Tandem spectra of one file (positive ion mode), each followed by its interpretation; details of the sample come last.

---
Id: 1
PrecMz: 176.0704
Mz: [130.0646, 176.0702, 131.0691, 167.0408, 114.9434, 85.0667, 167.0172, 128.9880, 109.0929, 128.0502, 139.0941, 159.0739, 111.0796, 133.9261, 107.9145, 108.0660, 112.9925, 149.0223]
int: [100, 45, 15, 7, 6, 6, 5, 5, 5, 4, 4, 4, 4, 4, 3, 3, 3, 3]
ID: Ion C10H10NO2+, likely [M+H]+ of C10H9NO2; structure open. This scan alone may not settle the call. RT = 171 s.
Assigned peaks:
  m/z 130.0646 C9H8N+
  m/z 176.0702 C10H10NO2+ (precursor)
Ranked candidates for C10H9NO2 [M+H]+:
  0.25 Indole-3-acetic acid, O=C(O)Cc1c[nH]c2ccccc12
  0.04 3,4-dihydroisoquinoline-3-carboxylic acid, O=C(O)C1Cc2ccccc2C=N1
  0.71 not listed

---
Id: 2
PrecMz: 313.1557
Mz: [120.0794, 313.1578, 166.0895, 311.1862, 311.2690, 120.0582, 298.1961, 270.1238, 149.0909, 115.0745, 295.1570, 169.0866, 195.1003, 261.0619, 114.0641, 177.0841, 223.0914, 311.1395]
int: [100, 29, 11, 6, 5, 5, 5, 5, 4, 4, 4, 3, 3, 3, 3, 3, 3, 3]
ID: Best ion formula, uncertain: C18H21N2O3+. RT = 150 s

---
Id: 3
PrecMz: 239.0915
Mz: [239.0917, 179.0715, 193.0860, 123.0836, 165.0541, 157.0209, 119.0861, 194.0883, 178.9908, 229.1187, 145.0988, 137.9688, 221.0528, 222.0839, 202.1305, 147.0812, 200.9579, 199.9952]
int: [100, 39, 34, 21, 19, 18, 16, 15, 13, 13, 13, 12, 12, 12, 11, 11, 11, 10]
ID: Best ion formula, uncertain: C12H15O5+. RT = 161 s

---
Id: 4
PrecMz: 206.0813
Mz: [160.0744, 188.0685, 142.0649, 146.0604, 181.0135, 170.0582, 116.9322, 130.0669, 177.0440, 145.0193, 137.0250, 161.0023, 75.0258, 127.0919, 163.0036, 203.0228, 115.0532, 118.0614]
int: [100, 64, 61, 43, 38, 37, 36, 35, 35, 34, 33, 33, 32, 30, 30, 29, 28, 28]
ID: The ion is C11H12NO3+. Much of the strong signal is not assigned to this ion. RT = 149 s

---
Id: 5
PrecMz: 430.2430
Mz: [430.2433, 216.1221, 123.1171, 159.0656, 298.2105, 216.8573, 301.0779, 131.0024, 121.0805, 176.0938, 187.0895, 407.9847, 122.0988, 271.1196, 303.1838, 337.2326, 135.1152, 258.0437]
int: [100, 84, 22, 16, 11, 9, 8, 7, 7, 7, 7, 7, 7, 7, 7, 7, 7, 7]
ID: Tentatively COC(=O)CCC(=O)OCCN1C(C)(C)CC(OC(=O)CCC(=O)OC)CC1(C)C (C21H35NO8, [M+H]+). Class: Carboxylic acids and derivatives. This scan alone may not settle the call. RT = 161 s.
Assigned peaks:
  m/z 123.1171 C9H15+
  m/z 159.0656 C7H11O4+
  m/z 216.1221 C10H18NO4+
  m/z 430.2433 C21H36NO8+ (precursor)
Ranked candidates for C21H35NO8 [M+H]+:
  0.63 COC(=O)CCC(=O)OCCN1C(C)(C)CC(OC(=O)CCC(=O)OC)CC1(C)C
  0.37 not listed

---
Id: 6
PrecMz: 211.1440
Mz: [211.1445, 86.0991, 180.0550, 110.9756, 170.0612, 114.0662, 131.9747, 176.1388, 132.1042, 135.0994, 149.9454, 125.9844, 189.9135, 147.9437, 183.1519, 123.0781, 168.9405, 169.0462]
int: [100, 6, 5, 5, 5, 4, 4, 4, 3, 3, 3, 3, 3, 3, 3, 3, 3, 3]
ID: Best ion formula, uncertain: C11H19N2O2+. RT = 138 s

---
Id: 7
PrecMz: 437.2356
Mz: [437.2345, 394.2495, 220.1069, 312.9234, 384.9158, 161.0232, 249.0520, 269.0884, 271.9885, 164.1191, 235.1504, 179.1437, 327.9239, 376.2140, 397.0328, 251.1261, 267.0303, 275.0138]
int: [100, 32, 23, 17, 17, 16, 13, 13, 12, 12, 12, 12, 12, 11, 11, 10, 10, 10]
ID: The ion is C18H38NaO10+. This ion alone may not settle the call. RT = 137 s

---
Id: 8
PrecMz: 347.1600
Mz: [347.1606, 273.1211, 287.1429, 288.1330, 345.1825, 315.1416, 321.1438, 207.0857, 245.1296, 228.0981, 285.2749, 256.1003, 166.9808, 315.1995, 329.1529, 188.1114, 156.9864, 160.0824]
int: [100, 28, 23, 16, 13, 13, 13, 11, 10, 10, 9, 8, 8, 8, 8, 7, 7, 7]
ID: The ion is C18H23N2O5+. This scan alone may not settle the call. RT = 138 s

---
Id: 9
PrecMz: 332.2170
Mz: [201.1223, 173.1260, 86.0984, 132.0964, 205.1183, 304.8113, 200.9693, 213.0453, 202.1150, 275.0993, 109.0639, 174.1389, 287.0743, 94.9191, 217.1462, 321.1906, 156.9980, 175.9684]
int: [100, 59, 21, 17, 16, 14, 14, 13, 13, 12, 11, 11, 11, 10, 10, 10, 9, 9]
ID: Best ion formula, uncertain: C15H30N3O5+. This scan alone may not settle the call. RT = 143 s

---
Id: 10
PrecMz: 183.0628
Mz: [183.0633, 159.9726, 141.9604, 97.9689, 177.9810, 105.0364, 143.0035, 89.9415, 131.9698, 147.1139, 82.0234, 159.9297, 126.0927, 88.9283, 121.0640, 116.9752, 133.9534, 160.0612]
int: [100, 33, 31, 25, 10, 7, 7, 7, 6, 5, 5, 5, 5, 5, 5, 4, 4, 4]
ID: Likely inorganic or metal-containing ion. This scan alone may not settle the call. RT = 153 s

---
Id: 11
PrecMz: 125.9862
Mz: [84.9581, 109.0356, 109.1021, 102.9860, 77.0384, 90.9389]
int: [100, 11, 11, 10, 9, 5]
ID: Likely inorganic or metal-containing ion. This scan alone may not settle the call. RT = 149 s

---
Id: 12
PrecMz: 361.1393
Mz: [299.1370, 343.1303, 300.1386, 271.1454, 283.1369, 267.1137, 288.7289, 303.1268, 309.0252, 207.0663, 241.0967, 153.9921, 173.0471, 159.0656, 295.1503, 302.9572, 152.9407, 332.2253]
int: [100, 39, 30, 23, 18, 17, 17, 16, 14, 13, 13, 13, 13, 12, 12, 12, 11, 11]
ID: Best ion formula, uncertain: C18H21N2O6+. RT = 183 s

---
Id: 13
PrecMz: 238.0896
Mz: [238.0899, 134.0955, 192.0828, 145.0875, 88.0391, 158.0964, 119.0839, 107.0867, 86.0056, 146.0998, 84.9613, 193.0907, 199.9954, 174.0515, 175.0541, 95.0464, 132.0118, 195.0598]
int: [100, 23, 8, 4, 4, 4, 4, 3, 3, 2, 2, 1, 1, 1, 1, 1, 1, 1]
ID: Best ion formula, uncertain: C12H16NO2S+. RT = 178 s.
Assigned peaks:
  m/z 86.0056 C3H4NS+
  m/z 88.0391 C3H6NO2+
  m/z 132.0118 C4H6NO2S+
  m/z 134.0955 C9H12N+
  m/z 145.0875 C10H11N+•
  m/z 158.0964 C11H12N+
  m/z 192.0828 C11H14NS+
  m/z 238.0899 C12H16NO2S+ (precursor)
Ranked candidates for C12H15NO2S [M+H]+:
  0.07 2-(1-phenylethyl)-1,3-thiazolidine-4-carboxylic acid, CC(c1ccccc1)C1NC(C(=O)O)CS1
  0.04 2-(4-ethylphenyl)-1,3-thiazolidine-4-carboxylic acid, CCc1ccc(C2NC(C(=O)O)CS2)cc1
  0.03 2-(3,4-dimethylphenyl)-1,3-thiazolidine-4-carboxylic acid, Cc1ccc(C2NC(C(=O)O)CS2)cc1C
  0.86 not listed

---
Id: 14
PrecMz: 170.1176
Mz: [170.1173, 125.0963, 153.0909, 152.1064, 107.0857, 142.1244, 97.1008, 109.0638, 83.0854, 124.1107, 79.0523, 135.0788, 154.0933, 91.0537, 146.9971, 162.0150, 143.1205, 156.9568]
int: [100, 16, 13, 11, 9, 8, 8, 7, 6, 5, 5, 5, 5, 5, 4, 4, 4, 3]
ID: The ion is C9H16NO2+. RT = 136 s

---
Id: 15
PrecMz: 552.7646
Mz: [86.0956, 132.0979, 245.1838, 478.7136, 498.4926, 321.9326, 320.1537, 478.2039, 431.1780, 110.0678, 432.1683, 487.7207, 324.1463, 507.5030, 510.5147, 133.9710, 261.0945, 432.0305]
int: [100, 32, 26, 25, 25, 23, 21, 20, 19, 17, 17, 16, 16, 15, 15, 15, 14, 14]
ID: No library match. No confident formula. By mass alone: 86.0956 C5H12N+. RT = 185 s

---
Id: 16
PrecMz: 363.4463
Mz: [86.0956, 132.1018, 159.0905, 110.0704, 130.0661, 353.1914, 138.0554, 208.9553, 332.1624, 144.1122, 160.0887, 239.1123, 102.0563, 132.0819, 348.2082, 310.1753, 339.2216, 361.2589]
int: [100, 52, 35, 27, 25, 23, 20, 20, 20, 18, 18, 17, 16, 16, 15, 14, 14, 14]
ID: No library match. No confident formula. By mass alone: 144.1122 C6H14N3O+, 132.1018 C6H14NO2+, 110.0704 C5H8N3+, 86.0956 C5H12N+. RT = 157 s

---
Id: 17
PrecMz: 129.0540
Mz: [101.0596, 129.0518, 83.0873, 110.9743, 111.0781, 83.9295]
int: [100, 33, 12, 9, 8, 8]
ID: Best ion formula, uncertain: C6H9O3+. RT = 153 s.
Assigned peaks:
  m/z 101.0596 C5H9O2+
Ranked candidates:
  0.30 adipic acid, O=C(O)CCCCC(=O)O as [M+H-H2O]+
  0.08 4-methoxy-2-methyl-2H-furan-5-one, COC1=CC(C)OC1=O as [M+H]+
  0.07 Monomethyl glutaric acid, COC(=O)CCCC(=O)O as [M+H-H2O]+
  0.04 2-Methylglutaric acid, CC(CCC(=O)O)C(=O)O as [M+H-H2O]+
  0.51 not listed

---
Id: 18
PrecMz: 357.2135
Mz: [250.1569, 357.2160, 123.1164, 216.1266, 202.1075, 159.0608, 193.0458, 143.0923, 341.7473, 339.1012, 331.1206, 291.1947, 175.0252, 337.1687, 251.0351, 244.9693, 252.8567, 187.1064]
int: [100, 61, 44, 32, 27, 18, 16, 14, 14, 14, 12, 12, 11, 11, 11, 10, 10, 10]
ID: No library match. No confident formula. By mass alone: 143.0923 C5H11N4O+, 123.1164 C9H15+. RT = 171 s

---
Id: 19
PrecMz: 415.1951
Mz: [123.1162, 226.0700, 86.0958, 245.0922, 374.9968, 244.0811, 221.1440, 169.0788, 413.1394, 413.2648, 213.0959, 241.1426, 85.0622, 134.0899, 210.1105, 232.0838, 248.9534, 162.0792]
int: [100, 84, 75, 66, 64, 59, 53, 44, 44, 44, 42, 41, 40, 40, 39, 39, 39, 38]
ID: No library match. No confident formula. By mass alone: 123.1162 C9H15+, 86.0958 C5H12N+. RT = 135 s

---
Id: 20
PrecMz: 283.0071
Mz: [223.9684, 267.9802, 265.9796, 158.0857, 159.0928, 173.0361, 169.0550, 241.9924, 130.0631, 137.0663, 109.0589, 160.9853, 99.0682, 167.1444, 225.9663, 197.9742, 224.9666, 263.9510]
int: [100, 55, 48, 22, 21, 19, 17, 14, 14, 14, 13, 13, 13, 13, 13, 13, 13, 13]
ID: Best ion formula, uncertain: C11H12BrN2O2+. This scan alone may not settle the call. Much of the strong signal is not assigned to this ion. RT = 143 s

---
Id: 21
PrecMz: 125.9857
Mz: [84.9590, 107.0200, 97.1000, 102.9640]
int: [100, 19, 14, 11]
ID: Likely inorganic or metal-containing ion. RT = 173 s

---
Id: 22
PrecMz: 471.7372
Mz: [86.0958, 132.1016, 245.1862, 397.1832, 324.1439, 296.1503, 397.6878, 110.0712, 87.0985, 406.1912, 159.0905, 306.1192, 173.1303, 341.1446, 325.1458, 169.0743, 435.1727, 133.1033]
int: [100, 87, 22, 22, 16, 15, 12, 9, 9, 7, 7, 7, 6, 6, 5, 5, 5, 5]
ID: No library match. No confident formula. By mass alone: 132.1016 C6H14NO2+, 110.0712 C5H8N3+, 86.0958 C5H12N+. RT = 170 s

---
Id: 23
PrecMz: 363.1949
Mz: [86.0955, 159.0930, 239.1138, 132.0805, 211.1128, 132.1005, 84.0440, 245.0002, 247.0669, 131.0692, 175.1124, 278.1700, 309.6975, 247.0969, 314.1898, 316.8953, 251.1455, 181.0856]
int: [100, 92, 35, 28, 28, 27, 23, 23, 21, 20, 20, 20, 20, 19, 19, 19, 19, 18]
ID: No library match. No confident formula. By mass alone: 132.0805 C9H10N+, 86.0955 C5H12N+, 84.0440 C4H6NO+. RT = 160 s

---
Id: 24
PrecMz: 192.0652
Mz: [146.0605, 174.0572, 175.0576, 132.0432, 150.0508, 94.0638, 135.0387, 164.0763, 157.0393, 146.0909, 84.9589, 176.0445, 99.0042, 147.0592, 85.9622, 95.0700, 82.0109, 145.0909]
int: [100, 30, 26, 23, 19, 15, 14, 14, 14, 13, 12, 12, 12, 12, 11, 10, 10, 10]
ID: Ion C10H10NO3+, likely [M+H]+ of C10H9NO3; structure open. RT = 178 s

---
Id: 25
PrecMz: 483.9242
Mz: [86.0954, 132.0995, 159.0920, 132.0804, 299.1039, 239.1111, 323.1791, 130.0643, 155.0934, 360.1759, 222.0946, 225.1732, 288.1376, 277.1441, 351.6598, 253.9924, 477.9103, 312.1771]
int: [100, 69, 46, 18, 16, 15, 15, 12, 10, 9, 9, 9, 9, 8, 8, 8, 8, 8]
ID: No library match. No confident formula. By mass alone: 132.0804 C9H10N+, 130.0643 C9H8N+. RT = 158 s

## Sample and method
Organism or sample type: Homo sapiens
MS platform: maXis 4G
Preparation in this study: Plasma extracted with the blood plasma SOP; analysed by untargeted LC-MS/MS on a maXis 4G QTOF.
Material: blood plasma
Clinical group: liver cirrhosis
Dataset: Nobel twin study blood plasma
Tags: blood, serum, twins, NAFLD, Cirrhosis
